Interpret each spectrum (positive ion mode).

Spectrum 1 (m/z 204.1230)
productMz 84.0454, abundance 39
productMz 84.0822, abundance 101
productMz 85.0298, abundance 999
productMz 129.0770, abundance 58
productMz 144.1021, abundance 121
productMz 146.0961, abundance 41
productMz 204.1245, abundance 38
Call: Composition C9H18NO4+; not identified further. This scan alone may not settle the call. Elutes at 0.3 min.

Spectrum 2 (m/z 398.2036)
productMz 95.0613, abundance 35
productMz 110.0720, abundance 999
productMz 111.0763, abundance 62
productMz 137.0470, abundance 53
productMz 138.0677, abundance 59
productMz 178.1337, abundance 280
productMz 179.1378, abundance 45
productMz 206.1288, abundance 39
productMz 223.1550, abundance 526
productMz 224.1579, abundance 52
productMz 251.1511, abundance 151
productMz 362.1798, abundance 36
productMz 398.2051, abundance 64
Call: [M+H]+ of C17H27N5O6; a weak lead is CCC(C)C(NC(=O)C(N)Cc1cnc[nH]1)C(=O)NC(CCC(=O)O)C(=O)O or something close to it. Class: Polypeptides. Confidence 0.52. Elutes at 0.3 min.
Fragment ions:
- 398.2051 = C17H28N5O6+ (precursor)
- 251.1511 = C12H19N4O2+
- 223.1550 = C10H23O5+
- 178.1337 = C10H16N3+
- 137.0470 = C5H5N4O+
- 110.0720 = C5H8N3+
Ranked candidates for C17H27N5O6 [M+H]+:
- CCC(C)C(NC(=O)C(N)Cc1cnc[nH]1)C(=O)NC(CCC(=O)O)C(=O)O 0.40
- CC(C)CC(NC(=O)C(N)Cc1cnc[nH]1)C(=O)NC(CCC(=O)O)C(=O)O 0.08
- none of these 0.52

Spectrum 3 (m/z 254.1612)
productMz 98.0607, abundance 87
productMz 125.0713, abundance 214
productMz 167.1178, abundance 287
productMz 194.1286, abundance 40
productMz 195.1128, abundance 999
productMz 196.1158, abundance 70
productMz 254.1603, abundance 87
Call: [M+H]+ of C11H19N5O2; a weak lead is Verpacamide A, NC(N)=NCCCC1NC(=O)C2CCCN2C1=O or something close to it. Confidence 0.68. Elutes at 0.4 min.
Fragment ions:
- 254.1603 = C11H20N5O2+ (precursor)
- 195.1128 = C10H15N2O2+ loss of CH5N3
- 194.1286 = C10H16N3O+ loss of CH4N2O
- 167.1178 = C9H15N2O+ loss of C2H5N3O
- 125.0713 = C6H9N2O+
- 98.0607 = C5H8NO+
Ranked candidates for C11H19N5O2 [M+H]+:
- Verpacamide A, NC(N)=NCCCC1NC(=O)C2CCCN2C1=O 0.68
- none of these 0.32

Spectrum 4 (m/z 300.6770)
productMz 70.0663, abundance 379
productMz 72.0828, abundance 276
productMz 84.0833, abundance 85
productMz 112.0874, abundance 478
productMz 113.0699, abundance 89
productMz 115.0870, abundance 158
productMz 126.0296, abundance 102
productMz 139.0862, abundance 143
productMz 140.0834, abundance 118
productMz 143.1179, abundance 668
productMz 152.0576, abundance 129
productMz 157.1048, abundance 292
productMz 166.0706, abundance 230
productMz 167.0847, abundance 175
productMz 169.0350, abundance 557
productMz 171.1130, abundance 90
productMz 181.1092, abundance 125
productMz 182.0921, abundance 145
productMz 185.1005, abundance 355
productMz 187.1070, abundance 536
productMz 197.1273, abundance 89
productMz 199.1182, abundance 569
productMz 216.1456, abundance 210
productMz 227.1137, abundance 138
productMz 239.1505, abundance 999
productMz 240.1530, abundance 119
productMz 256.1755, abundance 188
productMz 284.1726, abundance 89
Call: Unassigned. Elutes at 0.4 min.

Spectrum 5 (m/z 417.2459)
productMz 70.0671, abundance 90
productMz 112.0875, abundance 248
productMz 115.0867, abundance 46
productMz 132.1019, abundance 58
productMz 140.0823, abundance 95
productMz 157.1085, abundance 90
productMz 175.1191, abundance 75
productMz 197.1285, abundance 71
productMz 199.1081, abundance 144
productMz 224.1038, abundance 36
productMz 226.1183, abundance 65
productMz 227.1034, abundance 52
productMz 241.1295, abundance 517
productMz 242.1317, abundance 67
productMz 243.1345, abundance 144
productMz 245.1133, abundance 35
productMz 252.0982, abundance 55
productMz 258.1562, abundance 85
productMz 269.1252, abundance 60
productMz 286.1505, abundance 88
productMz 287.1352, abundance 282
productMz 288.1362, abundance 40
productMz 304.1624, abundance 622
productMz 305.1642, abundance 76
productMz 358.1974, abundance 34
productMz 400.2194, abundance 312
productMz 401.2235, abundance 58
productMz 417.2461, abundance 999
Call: [M+H]+ of C17H32N6O6; a weak lead is Arg-Glu-Ile, CCC(C)C(NC(=O)C(CCC(=O)O)NC(=O)C(N)CCCN=C(N)N)C(=O)O or something close to it. Confidence 0.51. Elutes at 0.5 min.
Fragment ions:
- 417.2461 = C17H33N6O6+ (precursor)
- 400.2194 = C17H30N5O6+ loss of NH3
- 304.1624 = C11H22N5O5+
- 287.1352 = C11H19N4O5+
- 269.1252 = C11H17N4O4+
- 258.1562 = C10H20N5O3+
- 245.1133 = C10H17N2O5+
- 241.1295 = C10H17N4O3+
- 227.1034 = C10H15N2O4+
- 226.1183 = C8H14N6O2+•
- 224.1038 = C10H14N3O3+
- 199.1081 = C9H15N2O3+
- 197.1285 = C10H17N2O2+
- 175.1191 = C6H15N4O2+
- 157.1085 = C6H13N4O+
- 140.0823 = C6H10N3O+
- 132.1019 = C6H14NO2+
- 115.0867 = C5H11N2O+
- 112.0875 = C5H10N3+
Ranked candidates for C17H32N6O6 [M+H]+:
- Arg-Glu-Ile, CCC(C)C(NC(=O)C(CCC(=O)O)NC(=O)C(N)CCCN=C(N)N)C(=O)O 0.16
- Arg-Glu-Leu, CC(C)CC(NC(=O)C(CCC(=O)O)NC(=O)C(N)CCCN=C(N)N)C(=O)O 0.10
- none of these 0.74

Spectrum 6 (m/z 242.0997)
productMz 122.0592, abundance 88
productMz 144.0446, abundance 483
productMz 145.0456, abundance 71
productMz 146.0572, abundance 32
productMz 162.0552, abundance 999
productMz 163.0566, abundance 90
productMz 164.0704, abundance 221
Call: Composition C9H17NNaO5+; not identified further. Another ion of the same compound would help confirm this. Elutes at 0.6 min.

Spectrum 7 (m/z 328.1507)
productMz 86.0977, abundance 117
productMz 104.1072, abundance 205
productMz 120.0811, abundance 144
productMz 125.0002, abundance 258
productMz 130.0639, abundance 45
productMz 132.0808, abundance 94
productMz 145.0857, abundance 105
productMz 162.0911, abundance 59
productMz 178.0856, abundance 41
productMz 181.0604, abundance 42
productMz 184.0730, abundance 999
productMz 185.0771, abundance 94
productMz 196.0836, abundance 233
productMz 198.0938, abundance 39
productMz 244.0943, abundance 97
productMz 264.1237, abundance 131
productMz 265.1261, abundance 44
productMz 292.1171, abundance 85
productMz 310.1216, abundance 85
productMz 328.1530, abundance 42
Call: Low-mass fragments fit 132.0808 C9H10N+, 120.0811 C8H10N+, 104.1072 C5H14NO+. Tentative formulas, best first: C14H22N3O6+ 0.20. Elutes at 0.6 min.

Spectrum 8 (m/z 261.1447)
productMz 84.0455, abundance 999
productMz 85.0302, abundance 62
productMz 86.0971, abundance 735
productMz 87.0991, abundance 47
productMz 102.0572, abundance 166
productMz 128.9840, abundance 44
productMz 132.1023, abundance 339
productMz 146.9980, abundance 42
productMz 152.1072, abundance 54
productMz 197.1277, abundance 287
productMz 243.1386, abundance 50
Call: Best ion formula, uncertain: C11H21N2O5+. Another ion of the same compound would help confirm this. Confidence 0.66. Elutes at 0.6 min.
Fragment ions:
- 152.1072 = C9H14NO+
- 132.1023 = C6H14NO2+
- 86.0971 = C5H12N+
- 84.0455 = C4H6NO+

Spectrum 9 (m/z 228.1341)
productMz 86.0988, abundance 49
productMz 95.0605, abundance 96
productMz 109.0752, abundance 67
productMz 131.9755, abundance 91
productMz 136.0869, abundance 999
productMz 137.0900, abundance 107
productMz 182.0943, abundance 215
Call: Tentative formulas, best first: C10H18N3O3+ 0.61. Top candidate: [M+H]+ of C10H17N3O3. Assuming C10H18N3O3+: assigned ions: 136.0869 C7H10N3+, 95.0605 C5H7N2+. Elutes at 0.8 min.

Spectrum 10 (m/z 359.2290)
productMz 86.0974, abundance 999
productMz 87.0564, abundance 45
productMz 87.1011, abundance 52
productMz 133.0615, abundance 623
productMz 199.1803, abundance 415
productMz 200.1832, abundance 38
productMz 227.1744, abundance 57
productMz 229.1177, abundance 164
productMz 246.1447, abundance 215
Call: [M+H]+ of C16H30N4O5; a weak lead is Ile-Leu-Asn, CCC(C)C(N)C(=O)NC(CC(C)C)C(=O)NC(CC(N)=O)C(=O)O or something close to it. Confidence 0.51. Elutes at 0.8 min.
Fragment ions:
- 246.1447 = C10H20N3O4+
- 199.1803 = C11H23N2O+
- 133.0615 = C4H9N2O3+
- 87.0564 = C3H7N2O+
- 86.0974 = C5H12N+
Ranked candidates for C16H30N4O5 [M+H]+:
- Ile-Leu-Asn, CCC(C)C(N)C(=O)NC(CC(C)C)C(=O)NC(CC(N)=O)C(=O)O 0.11
- Leu-Leu-Asn, CC(C)CC(N)C(=O)NC(CC(C)C)C(=O)NC(CC(N)=O)C(=O)O 0.06
- Leu-Ile-Asn, CCC(C)C(NC(=O)C(N)CC(C)C)C(=O)NC(CC(N)=O)C(=O)O 0.05
- Ile-Ile-Asn, CCC(C)C(N)C(=O)NC(C(=O)NC(CC(N)=O)C(=O)O)C(C)CC 0.05
- none of these 0.73

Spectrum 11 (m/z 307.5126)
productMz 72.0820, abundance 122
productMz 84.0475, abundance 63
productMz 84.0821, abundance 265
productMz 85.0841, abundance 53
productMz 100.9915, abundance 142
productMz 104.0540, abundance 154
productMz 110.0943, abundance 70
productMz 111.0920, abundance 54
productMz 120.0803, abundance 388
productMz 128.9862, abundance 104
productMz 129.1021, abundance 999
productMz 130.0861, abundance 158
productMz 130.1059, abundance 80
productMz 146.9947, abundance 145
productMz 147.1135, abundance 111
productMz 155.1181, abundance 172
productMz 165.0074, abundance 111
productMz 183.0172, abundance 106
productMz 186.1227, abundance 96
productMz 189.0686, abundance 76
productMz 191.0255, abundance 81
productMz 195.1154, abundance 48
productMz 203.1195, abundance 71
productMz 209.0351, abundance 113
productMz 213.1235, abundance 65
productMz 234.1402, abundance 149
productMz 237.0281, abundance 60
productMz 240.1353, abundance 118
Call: No annotation. Elutes at 0.9 min.

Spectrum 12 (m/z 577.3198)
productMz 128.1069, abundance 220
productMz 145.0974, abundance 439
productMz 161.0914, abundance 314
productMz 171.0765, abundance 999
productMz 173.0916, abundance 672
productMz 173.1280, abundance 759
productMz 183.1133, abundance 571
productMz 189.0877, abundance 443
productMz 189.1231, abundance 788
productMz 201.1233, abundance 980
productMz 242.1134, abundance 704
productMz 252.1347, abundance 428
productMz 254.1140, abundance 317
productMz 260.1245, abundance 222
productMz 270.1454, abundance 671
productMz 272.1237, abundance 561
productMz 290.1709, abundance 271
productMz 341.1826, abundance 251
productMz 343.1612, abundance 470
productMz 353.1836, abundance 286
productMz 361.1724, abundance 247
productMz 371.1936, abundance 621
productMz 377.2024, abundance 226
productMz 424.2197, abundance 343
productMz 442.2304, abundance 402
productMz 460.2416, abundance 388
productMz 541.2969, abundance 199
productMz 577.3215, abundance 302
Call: [M+H]+ of C24H44N6O10; probably CC(NC(=O)C(NC(=O)C(CO)NC(=O)C(NC(=O)C(N)C(C)C)C(C)O)C(C)O)C(=O)NC(C(=O)O)C(C)C or a near isomer. Class: Carboxylic acids and derivatives. Confidence 0.71. Elutes at 1.0 min.
Fragment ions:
- 577.3215 = C24H45N6O10+ (precursor)
- 460.2416 = C19H34N5O8+
- 442.2304 = C19H32N5O7+
- 424.2197 = C18H34NO10+
- 361.1724 = C14H25N4O7+
- 270.1454 = C12H20N3O4+
- 260.1245 = C10H18N3O5+
- 254.1140 = C11H16N3O4+
- 252.1347 = C12H18N3O3+
- 201.1233 = C9H17N2O3+
- 189.0877 = C7H13N2O4+
- 183.1133 = C9H15N2O2+
- 171.0765 = C7H11N2O3+
- 145.0974 = C6H13N2O2+
- 128.1069 = C7H14NO+
Ranked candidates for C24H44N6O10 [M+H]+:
- CC(NC(=O)C(NC(=O)C(CO)NC(=O)C(NC(=O)C(N)C(C)C)C(C)O)C(C)O)C(=O)NC(C(=O)O)C(C)C 0.71
- none of these 0.29

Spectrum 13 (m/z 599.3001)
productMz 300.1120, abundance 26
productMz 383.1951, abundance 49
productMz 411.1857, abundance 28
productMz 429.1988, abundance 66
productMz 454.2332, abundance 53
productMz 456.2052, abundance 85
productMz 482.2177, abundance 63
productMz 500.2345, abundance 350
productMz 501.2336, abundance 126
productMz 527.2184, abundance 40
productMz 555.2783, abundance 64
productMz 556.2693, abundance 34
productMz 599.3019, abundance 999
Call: C24H44N6NaO10+; most likely C24H44N6O10 as [M+Na]+. No structure assigned. Confidence 0.76. Elutes at 1.0 min.
Ranked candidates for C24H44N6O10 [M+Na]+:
- CC(NC(=O)C(NC(=O)C(CO)NC(=O)C(NC(=O)C(N)C(C)C)C(C)O)C(C)O)C(=O)NC(C(=O)O)C(C)C 0.13
- none of these 0.87

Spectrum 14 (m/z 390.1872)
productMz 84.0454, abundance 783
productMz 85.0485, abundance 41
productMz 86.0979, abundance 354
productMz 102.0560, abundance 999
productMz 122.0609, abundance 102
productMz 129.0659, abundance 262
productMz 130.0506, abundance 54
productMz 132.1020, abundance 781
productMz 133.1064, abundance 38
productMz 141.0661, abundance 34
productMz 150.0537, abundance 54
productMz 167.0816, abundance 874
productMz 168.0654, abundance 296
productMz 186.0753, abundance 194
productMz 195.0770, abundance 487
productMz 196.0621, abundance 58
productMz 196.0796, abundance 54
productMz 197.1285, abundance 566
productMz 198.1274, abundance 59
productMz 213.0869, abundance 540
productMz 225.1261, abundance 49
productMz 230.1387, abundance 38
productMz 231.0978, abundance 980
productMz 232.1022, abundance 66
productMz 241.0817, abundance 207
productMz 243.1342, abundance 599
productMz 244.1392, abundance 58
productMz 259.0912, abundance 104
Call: [M+H]+ of C16H27N3O8; a weak lead is Glu-Glu-Ile, CCC(C)C(NC(=O)C(CCC(=O)O)NC(=O)C(N)CCC(=O)O)C(=O)O or something close to it. Confidence 0.52. Elutes at 1.1 min.
Fragment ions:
- 243.1342 = C11H19N2O4+
- 241.0817 = C10H13N2O5+
- 231.0978 = C9H15N2O5+
- 213.0869 = C9H13N2O4+
- 197.1285 = C10H17N2O2+
- 196.0621 = C9H10NO4+
- 195.0770 = C9H11N2O3+
- 168.0654 = C8H10NO3+
- 167.0816 = C8H11N2O2+
- 132.1020 = C6H14NO2+
- 130.0506 = C5H8NO3+
- 129.0659 = C5H9N2O2+
- 122.0609 = C7H8NO+
- 102.0560 = C4H8NO2+
- 84.0454 = C4H6NO+
Ranked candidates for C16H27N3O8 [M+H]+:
- Glu-Glu-Leu, CC(C)CC(NC(=O)C(CCC(=O)O)NC(=O)C(N)CCC(=O)O)C(=O)O 0.30
- Glu-Glu-Ile, CCC(C)C(NC(=O)C(CCC(=O)O)NC(=O)C(N)CCC(=O)O)C(=O)O 0.08
- none of these 0.62

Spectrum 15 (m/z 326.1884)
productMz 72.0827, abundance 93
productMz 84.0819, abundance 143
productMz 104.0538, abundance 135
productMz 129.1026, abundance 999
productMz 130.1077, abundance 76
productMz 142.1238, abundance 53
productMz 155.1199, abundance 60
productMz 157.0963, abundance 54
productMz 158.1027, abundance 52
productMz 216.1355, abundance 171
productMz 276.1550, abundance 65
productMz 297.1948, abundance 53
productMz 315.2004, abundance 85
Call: Low-mass fragments fit 142.1238 C8H16NO+, 129.1026 C6H13N2O+. Elutes at 2.6 min.

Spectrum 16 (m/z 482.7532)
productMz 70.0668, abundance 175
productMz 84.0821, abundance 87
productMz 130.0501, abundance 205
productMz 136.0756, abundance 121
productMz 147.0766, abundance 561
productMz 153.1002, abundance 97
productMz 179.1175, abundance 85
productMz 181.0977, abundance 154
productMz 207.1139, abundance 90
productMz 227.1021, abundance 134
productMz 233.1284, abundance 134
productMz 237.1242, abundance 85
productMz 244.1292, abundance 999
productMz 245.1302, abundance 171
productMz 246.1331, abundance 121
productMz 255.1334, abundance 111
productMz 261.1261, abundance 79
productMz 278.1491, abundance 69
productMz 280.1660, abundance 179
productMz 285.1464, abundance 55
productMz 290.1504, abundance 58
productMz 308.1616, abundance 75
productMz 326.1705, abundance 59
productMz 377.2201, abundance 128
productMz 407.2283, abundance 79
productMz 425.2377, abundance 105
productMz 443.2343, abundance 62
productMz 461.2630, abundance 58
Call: Low-mass fragments fit 147.0766 C5H11N2O3+, 130.0501 C5H8NO3+. Elutes at 2.8 min.

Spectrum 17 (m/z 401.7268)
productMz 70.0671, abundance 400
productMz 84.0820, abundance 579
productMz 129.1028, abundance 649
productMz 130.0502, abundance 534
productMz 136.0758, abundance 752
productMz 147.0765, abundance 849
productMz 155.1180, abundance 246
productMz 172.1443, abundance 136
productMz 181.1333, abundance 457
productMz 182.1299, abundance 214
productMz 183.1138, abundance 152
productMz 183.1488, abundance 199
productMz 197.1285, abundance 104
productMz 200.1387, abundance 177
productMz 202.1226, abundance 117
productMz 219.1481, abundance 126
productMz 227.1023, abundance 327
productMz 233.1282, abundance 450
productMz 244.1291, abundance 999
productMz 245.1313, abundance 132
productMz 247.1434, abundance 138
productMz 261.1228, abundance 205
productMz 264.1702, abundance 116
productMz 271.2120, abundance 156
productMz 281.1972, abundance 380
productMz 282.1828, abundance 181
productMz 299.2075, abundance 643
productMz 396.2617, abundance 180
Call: Low-mass fragments fit 172.1443 C8H18N3O+, 147.0765 C5H11N2O3+, 130.0502 C5H8NO3+, 129.1028 C6H13N2O+. Elutes at 2.8 min.

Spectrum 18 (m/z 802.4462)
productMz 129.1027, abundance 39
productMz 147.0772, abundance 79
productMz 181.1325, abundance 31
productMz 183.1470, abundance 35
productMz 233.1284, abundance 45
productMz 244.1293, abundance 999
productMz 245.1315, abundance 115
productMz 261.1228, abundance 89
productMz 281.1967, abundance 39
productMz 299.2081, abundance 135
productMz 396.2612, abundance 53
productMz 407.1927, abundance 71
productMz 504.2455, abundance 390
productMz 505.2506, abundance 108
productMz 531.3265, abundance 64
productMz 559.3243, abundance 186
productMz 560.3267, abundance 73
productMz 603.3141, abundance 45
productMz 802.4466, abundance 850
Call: [M+H]+ of C38H59N9O10; a weak lead is CC(NC(=O)C(N)CCCCN)C(=O)NC(C(=O)N1CCCC1C(=O)NC(Cc1ccc(O)cc1)C(=O)N1CCCC1C(=O)NC(CCC(N)=O)C(=O)O)C(C)C or something close to it. Confidence 0.52. Elutes at 2.8 min.
Fragment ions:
- 802.4466 = C38H60N9O10+ (precursor)
- 531.3265 = C22H43N8O7+
- 299.2081 = C14H27N4O3+
- 244.1293 = C10H18N3O4+
- 233.1284 = C13H17N2O2+
- 147.0772 = C5H11N2O3+
Ranked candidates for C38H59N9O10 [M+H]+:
- CC(NC(=O)C(N)CCCCN)C(=O)NC(C(=O)N1CCCC1C(=O)NC(Cc1ccc(O)cc1)C(=O)N1CCCC1C(=O)NC(CCC(N)=O)C(=O)O)C(C)C 0.52
- CC(N)C(=O)NC(CCCCN)C(=O)NC(C(=O)N1CCCC1C(=O)NC(Cc1ccc(O)cc1)C(=O)N1CCCC1C(=O)NC(CCC(N)=O)C(=O)O)C(C)C (in silico) 0.04
- none of these 0.44

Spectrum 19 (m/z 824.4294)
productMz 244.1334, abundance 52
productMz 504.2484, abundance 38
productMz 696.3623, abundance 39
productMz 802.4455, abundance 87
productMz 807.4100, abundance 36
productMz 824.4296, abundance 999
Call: C38H59N9NaO10+; most likely C38H59N9O10 as [M+Na]+. No structure assigned. Another ion of the same compound would help confirm this. Confidence 0.92. Elutes at 2.8 min.
Fragment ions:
- 824.4296 = C38H59N9NaO10+ (precursor)
- 244.1334 = C15H18NO2+

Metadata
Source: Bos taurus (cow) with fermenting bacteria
Acquired on: maXis
Study design: Metabolite profiling of commercial and homemade yogurts, milk with yogurt culture, and organic milk from a food metabolomics class project. Samples differ by product type and brand, with a few runs of solvent blanks and standards.
Brand: Kroger
Extract: ethanol-water (19:1)
Material: yogurt
Method: C18 reverse phase, positive ESI, maXis Impact
Dataset: Sytem wide MS class 2018 Food group 4 milk yogurt
Tags: yogurt, milk, food, GFOP
